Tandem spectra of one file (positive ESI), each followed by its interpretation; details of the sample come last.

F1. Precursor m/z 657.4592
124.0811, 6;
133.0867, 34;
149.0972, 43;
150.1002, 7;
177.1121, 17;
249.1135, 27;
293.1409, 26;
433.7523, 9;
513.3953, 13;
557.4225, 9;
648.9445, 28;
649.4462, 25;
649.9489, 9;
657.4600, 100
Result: No confident match or formula. Elutes at 12.7 min.

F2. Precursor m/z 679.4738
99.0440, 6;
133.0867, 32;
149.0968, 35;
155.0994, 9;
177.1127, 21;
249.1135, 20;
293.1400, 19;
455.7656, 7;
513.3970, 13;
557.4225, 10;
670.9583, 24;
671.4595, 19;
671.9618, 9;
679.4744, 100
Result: Fragments with one fitting formula: 149.0968 C10H13O+. Elutes at 12.7 min.

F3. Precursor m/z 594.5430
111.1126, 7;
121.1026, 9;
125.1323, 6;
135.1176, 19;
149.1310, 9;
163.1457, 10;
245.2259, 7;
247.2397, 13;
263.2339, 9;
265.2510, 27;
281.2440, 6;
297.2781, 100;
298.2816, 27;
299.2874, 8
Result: Fragments with one fitting formula: 135.1176 C10H15+, 125.1323 C9H17+. Elutes at 14.0 min.

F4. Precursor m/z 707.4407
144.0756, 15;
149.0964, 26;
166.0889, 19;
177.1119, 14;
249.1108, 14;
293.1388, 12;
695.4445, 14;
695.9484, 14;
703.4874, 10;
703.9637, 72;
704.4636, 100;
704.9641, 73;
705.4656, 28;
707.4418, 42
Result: Fragments with one fitting formula: 149.0964 C10H13O+, 144.0756 C5H10N3O2+. Elutes at 12.6 min.

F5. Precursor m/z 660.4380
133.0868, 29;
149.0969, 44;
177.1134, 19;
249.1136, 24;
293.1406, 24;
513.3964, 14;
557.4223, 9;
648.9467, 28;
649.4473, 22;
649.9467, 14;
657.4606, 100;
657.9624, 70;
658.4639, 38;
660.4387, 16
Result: Fragments with one fitting formula: 149.0969 C10H13O+. Elutes at 12.7 min.

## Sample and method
Organism or sample type: Homo sapiens
Acquired on: maXis
Study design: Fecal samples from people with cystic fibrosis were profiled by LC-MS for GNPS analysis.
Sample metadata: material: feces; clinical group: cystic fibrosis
Study: CF Fecal study
Keywords: cystic fibrosis, fecal
